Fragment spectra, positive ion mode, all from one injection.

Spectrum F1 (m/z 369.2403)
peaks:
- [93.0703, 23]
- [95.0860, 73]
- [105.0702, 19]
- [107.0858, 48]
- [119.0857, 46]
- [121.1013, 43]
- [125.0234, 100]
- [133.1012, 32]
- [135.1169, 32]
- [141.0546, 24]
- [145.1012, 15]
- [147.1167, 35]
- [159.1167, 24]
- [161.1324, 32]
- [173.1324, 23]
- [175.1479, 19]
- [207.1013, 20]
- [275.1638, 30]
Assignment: Ion formula probably C24H33O3+. Another ion of the same compound would help confirm this. RT = 6.7 min.
Peaks:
  275.1638 C17H23O3+ (loss of C7H10)
  207.1013 C12H15O3+
  175.1479 C13H19+
  173.1324 C13H17+
  161.1324 C12H17+
  159.1167 C12H15+
  147.1167 C11H15+
  145.1012 C11H13+
  141.0546 C7H9O3+
  135.1169 C10H15+
  133.1012 C10H13+
  125.0234 C6H5O3+
  121.1013 C9H13+
  119.0857 C9H11+
  107.0858 C8H11+
  105.0702 C8H9+
  95.0860 C7H11+
  93.0703 C7H9+

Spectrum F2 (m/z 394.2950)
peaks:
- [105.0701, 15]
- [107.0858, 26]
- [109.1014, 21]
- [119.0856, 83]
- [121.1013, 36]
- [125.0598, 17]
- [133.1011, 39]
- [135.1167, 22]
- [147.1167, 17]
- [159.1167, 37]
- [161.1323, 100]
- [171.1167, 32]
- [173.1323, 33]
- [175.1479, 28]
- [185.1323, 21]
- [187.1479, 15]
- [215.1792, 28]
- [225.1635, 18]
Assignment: Likely formula C23H36O4 ([M+NH4]+, ion C23H40NO4+). RT = 6.5 min.
Peaks:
  215.1792 C16H23+
  187.1479 C14H19+
  185.1323 C14H17+
  175.1479 C13H19+
  173.1323 C13H17+
  171.1167 C13H15+
  161.1323 C12H17+
  159.1167 C12H15+
  147.1167 C11H15+
  135.1167 C10H15+
  133.1011 C10H13+
  125.0598 C7H9O2+
  121.1013 C9H13+
  119.0856 C9H11+
  109.1014 C8H13+
  107.0858 C8H11+
  105.0701 C8H9+

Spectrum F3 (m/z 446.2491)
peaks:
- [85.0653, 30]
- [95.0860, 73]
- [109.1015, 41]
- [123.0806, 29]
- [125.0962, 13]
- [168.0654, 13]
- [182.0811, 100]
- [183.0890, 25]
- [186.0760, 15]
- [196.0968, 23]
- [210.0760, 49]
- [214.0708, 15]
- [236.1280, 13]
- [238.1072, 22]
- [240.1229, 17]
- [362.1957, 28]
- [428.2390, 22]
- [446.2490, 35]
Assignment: Precursor loses H2O to 428.2390. By mass alone: 109.1015 C8H13+, 95.0860 C7H11+, 85.0653 C5H9O+. RT = 6.7 min

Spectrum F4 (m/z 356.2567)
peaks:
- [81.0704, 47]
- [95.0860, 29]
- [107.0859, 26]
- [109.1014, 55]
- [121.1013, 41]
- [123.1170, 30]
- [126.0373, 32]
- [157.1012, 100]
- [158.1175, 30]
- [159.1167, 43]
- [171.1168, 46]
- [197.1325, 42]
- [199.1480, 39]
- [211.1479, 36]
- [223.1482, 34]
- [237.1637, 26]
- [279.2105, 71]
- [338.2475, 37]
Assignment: Precursor loses H2O to 338.2475. Ranked ion formulas (unconfirmed): C23H34NO2+ (score 0.80, explains 95%). Under C23H34NO2+: assigned ions: 338.2475 C23H32NO+, 279.2105 C21H27+, 237.1637 C18H21+, 223.1482 C17H19+, 211.1479 C16H19+, 199.1480 C15H19+, 197.1325 C15H17+, 171.1168 C13H15+, 159.1167 C12H15+, 158.1175 C8H16NO2+, 157.1012 C12H13+, 123.1170 C9H15+, 121.1013 C9H13+, 109.1014 C8H13+, 107.0859 C8H11+, 95.0860 C7H11+, 81.0704 C6H9+. RT = 6.7 min

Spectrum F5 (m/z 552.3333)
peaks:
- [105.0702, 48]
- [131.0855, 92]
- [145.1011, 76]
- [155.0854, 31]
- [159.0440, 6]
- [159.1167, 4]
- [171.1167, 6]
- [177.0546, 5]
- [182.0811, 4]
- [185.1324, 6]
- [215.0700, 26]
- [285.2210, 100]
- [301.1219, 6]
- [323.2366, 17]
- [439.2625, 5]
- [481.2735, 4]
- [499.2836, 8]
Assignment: By mass alone: 171.1167 C13H15+, 155.0854 C12H11+, 145.1011 C11H13+, 131.0855 C10H11+, 105.0702 C8H9+. Ranked ion formulas (unconfirmed): C33H46NO6+ (score 0.45, explains 100%). RT = 6.8 min

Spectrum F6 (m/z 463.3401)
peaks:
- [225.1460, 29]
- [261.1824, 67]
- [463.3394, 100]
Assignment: Ranked ion formulas (unconfirmed): C23H47N2O7+ (score 0.10, explains 97%). RT = 6.8 min

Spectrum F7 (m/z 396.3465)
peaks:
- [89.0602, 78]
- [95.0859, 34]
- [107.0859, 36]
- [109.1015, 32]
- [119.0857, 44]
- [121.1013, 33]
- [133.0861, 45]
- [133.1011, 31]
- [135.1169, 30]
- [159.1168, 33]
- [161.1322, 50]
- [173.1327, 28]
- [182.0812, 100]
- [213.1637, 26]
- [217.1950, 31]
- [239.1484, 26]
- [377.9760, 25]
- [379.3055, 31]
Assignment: By mass alone: 173.1327 C13H17+, 161.1322 C12H17+, 159.1168 C12H15+, 135.1169 C10H15+, 133.1011 C10H13+, 121.1013 C9H13+, 119.0857 C9H11+, 109.1015 C8H13+, 107.0859 C8H11+, 95.0859 C7H11+, 89.0602 C4H9O2+. Often a marker: 89.0602 (polyethylene glycol unit); isomers are possible. RT = 6.6 min

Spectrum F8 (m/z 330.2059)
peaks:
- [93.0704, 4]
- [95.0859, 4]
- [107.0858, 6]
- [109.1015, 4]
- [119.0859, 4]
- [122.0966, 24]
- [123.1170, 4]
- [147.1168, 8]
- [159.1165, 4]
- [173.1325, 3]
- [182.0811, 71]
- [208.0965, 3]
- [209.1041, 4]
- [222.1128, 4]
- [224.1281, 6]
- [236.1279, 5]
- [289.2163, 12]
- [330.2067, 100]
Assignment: Ion formula probably C20H28NO3+. RT = 6.6 min.
Peaks:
  330.2067 C20H28NO3+ (precursor)
  236.1279 C13H18NO3+ (loss of C7H10)
  224.1281 C12H18NO3+
  222.1128 C12H16NO3+
  208.0965 C11H14NO3+
  182.0811 C9H12NO3+
  173.1325 C13H17+
  159.1165 C12H15+
  147.1168 C11H15+
  123.1170 C9H15+
  122.0966 C8H12N+
  119.0859 C9H11+
  109.1015 C8H13+
  107.0858 C8H11+
  95.0859 C7H11+
  93.0704 C7H9+

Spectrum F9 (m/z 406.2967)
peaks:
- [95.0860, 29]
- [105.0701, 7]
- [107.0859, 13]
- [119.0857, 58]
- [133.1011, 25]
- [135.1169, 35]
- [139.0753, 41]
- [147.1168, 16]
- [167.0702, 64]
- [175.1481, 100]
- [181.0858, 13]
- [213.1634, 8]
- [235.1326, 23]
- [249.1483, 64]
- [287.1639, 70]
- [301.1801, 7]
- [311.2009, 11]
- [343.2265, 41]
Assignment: Ranked ion formulas (unconfirmed): C24H40NO4+ (score 0.61, explains 89%). Under C24H40NO4+: fragment formulas: 343.2265 C22H31O3+, 311.2009 C21H27O2+, 249.1483 C15H21O3+, 235.1326 C14H19O3+, 213.1634 C16H21+, 181.0858 C10H13O3+, 175.1481 C13H19+, 167.0702 C9H11O3+, 147.1168 C11H15+, 139.0753 C8H11O2+, 135.1169 C10H15+, 133.1011 C10H13+, 119.0857 C9H11+, 107.0859 C8H11+, 105.0701 C8H9+, 95.0860 C7H11+. RT = 6.6 min

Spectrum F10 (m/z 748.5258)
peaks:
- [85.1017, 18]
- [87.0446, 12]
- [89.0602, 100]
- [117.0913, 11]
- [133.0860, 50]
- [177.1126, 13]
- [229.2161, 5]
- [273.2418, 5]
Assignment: By mass alone: 89.0602 C4H9O2+, 87.0446 C4H7O2+, 85.1017 C6H13+. Often a marker: 89.0602 (polyethylene glycol unit); isomers are possible. RT = 6.6 min

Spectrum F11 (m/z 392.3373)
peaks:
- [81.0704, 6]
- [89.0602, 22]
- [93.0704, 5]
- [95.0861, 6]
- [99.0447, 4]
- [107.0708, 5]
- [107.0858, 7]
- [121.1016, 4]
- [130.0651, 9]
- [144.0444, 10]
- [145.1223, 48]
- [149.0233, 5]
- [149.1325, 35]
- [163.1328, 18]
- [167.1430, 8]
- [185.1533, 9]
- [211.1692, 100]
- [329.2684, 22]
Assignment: Ion formula probably C21H46NO5+. Another ion of the same compound would help confirm this. RT = 6.7 min.
Peaks:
  329.2684 C19H37O4+ (loss of C2H9NO)
  211.1692 C13H23O2+
  185.1533 C11H21O2+
  167.1430 C11H19O+
  163.1328 C8H19O3+
  149.1325 C11H17+
  145.1223 C8H17O2+
  121.1016 C9H13+
  107.0858 C8H11+
  107.0708 C4H11O3+
  99.0447 C5H7O2+
  95.0861 C7H11+
  93.0704 C7H9+
  81.0704 C6H9+

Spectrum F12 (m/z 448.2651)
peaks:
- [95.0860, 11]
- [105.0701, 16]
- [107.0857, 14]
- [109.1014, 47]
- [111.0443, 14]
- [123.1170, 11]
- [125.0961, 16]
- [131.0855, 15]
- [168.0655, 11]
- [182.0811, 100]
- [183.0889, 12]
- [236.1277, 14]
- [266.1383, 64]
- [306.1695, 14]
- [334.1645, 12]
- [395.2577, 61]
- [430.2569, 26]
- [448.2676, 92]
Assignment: By mass alone: 131.0855 C10H11+, 123.1170 C9H15+, 109.1014 C8H13+, 107.0857 C8H11+, 105.0701 C8H9+, 95.0860 C7H11+. RT = 6.5 min

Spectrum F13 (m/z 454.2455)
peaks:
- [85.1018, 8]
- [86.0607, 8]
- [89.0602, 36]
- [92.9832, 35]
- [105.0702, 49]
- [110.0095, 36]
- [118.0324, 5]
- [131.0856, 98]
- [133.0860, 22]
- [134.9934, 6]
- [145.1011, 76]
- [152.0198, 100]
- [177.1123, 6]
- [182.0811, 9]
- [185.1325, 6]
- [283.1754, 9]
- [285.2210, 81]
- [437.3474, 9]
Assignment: By mass alone: 145.1011 C11H13+, 131.0856 C10H11+, 105.0702 C8H9+, 89.0602 C4H9O2+, 86.0607 C4H8NO+, 85.1018 C6H13+. Often a marker: 89.0602 (polyethylene glycol unit); isomers are possible. Ranked ion formulas (unconfirmed): C23H36NO8+ (score 0.43, explains 88%). RT = 6.8 min

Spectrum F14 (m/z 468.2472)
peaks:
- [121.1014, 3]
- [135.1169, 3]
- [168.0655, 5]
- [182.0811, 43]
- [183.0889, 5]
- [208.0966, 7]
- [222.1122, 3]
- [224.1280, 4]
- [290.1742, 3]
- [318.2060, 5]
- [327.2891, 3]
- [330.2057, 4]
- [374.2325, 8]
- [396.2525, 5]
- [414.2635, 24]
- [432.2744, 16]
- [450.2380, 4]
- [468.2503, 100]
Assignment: By mass alone: 135.1169 C10H15+, 121.1014 C9H13+. RT = 6.6 min

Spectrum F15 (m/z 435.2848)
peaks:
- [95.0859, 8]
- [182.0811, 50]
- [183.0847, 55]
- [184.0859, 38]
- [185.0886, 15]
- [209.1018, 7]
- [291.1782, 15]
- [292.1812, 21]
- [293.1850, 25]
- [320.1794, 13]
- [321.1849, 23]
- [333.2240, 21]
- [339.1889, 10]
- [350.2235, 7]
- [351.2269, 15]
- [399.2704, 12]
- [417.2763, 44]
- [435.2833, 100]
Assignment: Ion formula probably C24H39N2O5+. Another ion of the same compound would help confirm this. RT = 6.6 min.
Peaks:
  435.2833 C24H39N2O5+ (precursor)
  417.2763 C24H37N2O4+ (loss of H2O)
  351.2269 C19H31N2O4+ (loss of C5H8O)
  321.1849 C22H25O2+
  320.1794 C22H24O2+•
  293.1850 C16H25N2O3+
  292.1812 C21H24O+•
  182.0811 C9H12NO3+
  95.0859 C7H11+

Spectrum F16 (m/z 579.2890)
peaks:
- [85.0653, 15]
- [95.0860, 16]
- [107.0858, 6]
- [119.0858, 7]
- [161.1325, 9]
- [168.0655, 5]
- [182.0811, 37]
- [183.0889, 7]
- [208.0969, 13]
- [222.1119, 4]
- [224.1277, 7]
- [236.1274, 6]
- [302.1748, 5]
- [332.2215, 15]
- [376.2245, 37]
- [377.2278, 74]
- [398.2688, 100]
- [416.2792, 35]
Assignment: By mass alone: 161.1325 C12H17+, 119.0858 C9H11+, 107.0858 C8H11+, 95.0860 C7H11+, 85.0653 C5H9O+. RT = 6.8 min

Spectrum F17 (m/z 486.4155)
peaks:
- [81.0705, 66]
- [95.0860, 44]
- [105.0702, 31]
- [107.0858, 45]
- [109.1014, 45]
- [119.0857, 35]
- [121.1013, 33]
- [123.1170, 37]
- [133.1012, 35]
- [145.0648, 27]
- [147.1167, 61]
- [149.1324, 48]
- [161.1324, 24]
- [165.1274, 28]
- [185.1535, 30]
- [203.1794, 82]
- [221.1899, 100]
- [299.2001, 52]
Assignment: Ion formula probably C28H56NO5+. RT = 6.8 min.
Peaks:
  221.1899 C15H25O+
  203.1794 C15H23+
  185.1535 C11H21O2+
  165.1274 C11H17O+
  161.1324 C12H17+
  149.1324 C11H17+
  147.1167 C11H15+
  145.0648 C10H9O+
  133.1012 C10H13+
  123.1170 C9H15+
  121.1013 C9H13+
  119.0857 C9H11+
  109.1014 C8H13+
  107.0858 C8H11+
  105.0702 C8H9+
  95.0860 C7H11+
  81.0705 C6H9+

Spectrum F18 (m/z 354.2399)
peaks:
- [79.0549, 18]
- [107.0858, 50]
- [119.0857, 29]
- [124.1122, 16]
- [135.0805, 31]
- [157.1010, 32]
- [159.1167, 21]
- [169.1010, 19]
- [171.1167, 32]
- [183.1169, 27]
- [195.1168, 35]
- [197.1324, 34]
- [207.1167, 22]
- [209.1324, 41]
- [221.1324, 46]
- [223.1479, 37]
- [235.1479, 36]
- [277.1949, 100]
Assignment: Ranked ion formulas (unconfirmed): C16H37NO5P+ (score 0.56, explains 79%). The first would be C16H36NO5P as [M+H]+. Under C16H37NO5P+: assigned ions: 277.1949 C14H30O3P+, 183.1169 C14H15+, 171.1167 C13H15+, 169.1010 C13H13+, 159.1167 C12H15+, 157.1010 C12H13+, 135.0805 C9H11O+, 124.1122 C8H14N+, 119.0857 C9H11+, 107.0858 C8H11+, 79.0549 C6H7+. RT = 6.7 min

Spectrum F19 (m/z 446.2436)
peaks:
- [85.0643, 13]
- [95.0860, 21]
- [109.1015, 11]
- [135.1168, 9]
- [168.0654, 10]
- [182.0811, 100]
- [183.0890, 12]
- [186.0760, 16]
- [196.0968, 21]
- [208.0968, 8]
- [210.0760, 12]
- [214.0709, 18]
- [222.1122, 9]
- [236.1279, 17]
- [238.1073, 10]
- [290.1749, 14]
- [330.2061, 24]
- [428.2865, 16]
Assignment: By mass alone: 135.1168 C10H15+, 109.1015 C8H13+, 95.0860 C7H11+. RT = 6.7 min

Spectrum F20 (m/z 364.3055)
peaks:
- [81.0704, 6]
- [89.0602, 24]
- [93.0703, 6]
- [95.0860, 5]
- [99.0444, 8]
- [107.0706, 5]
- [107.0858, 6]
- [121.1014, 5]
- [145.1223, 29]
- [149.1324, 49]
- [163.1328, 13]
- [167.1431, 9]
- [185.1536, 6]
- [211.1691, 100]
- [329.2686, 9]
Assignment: Ion formula probably C19H42NO5+. Another ion of the same compound would help confirm this. RT = 6.7 min.
Peaks:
  329.2686 C19H37O4+ (loss of H2O + NH3)
  185.1536 C11H21O2+
  167.1431 C11H19O+
  163.1328 C8H19O3+
  149.1324 C11H17+
  145.1223 C8H17O2+
  121.1014 C9H13+
  107.0858 C8H11+
  107.0706 C4H11O3+
  99.0444 C5H7O2+
  95.0860 C7H11+
  93.0703 C7H9+
  81.0704 C6H9+

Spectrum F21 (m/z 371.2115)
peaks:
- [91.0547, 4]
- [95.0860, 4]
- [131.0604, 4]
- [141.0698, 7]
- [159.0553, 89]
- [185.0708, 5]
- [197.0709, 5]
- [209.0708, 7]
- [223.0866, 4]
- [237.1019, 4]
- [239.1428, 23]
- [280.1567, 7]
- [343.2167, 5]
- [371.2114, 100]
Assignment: By mass alone: 141.0698 C11H9+. Ranked ion formulas (unconfirmed): C25H27N2O+ (score 0.41, explains 94%); C17H31N4O3S+ (score 0.11, explains 97%). RT = 6.7 min

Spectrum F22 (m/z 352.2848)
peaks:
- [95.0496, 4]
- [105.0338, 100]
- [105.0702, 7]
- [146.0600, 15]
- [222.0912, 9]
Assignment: Ion formula probably C21H38NO3+. RT = 6.8 min.
Peaks:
  105.0702 C8H9+
  105.0338 C7H5O+
  95.0496 C6H7O+

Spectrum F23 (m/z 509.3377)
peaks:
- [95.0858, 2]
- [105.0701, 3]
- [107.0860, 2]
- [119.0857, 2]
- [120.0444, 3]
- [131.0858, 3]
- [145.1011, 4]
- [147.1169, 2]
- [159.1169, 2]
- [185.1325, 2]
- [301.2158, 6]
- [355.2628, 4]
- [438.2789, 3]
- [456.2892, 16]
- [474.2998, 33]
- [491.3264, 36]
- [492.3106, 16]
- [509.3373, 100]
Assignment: Likely formula C31H44N2O4 ([M+H]+, ion C31H45N2O4+). RT = 6.6 min.
Peaks:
  509.3373 C31H45N2O4+ (precursor)
  492.3106 C31H42NO4+ (loss of NH3)
  491.3264 C31H43N2O3+ (loss of H2O)
  474.2998 C31H40NO3+ (loss of H2O + NH3)
  456.2892 C31H38NO2+ (loss of 2 H2O + NH3)
  438.2789 C31H36NO+ (loss of H9NO3)
  355.2628 C24H35O2+
  301.2158 C20H29O2+
  185.1325 C14H17+
  159.1169 C12H15+
  147.1169 C11H15+
  145.1011 C11H13+
  131.0858 C10H11+
  120.0444 C7H6NO+
  119.0857 C9H11+
  107.0860 C8H11+
  105.0701 C8H9+
  95.0858 C7H11+

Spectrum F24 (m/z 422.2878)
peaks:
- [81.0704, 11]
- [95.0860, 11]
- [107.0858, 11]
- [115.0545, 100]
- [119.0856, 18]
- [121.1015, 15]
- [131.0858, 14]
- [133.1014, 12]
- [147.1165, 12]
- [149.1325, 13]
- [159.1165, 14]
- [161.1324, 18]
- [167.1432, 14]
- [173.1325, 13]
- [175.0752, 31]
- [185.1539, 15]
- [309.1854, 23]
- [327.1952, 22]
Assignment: By mass alone: 173.1325 C13H17+, 161.1324 C12H17+, 159.1165 C12H15+, 149.1325 C11H17+, 147.1165 C11H15+, 133.1014 C10H13+, 131.0858 C10H11+, 121.1015 C9H13+, 119.0856 C9H11+, 115.0545 C9H7+, 107.0858 C8H11+, 95.0860 C7H11+, 81.0704 C6H9+. Ranked ion formulas (unconfirmed): C24H40NO5+ (score 0.42, explains 100%). RT = 6.7 min

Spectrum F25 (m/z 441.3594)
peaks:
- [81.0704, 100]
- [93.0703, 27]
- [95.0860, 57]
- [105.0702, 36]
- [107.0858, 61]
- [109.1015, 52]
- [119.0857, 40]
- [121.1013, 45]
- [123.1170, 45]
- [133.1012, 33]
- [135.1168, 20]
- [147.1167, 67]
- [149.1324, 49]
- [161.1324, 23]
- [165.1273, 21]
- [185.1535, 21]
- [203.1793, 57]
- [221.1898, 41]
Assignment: Ranked ion formulas (unconfirmed): C26H49O5+ (score 0.61, explains 97%). The first would be C26H48O5 as [M+H]+. Under C26H49O5+: assigned ions: 221.1898 C15H25O+, 203.1793 C15H23+, 185.1535 C11H21O2+, 165.1273 C11H17O+, 161.1324 C12H17+, 149.1324 C11H17+, 147.1167 C11H15+, 135.1168 C10H15+, 133.1012 C10H13+, 123.1170 C9H15+, 121.1013 C9H13+, 119.0857 C9H11+, 109.1015 C8H13+, 107.0858 C8H11+, 105.0702 C8H9+, 95.0860 C7H11+, 93.0703 C7H9+, 81.0704 C6H9+. RT = 6.8 min

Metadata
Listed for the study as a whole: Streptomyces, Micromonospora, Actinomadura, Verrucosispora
Mass spectrometer: Q Exactive
Sample: strain: PTE-034; time: 7 days; material: bacterial culture crude extract; extract: ethyl acetate; medium: medium A1; method: Q Exactive, C18, positive mode
Project: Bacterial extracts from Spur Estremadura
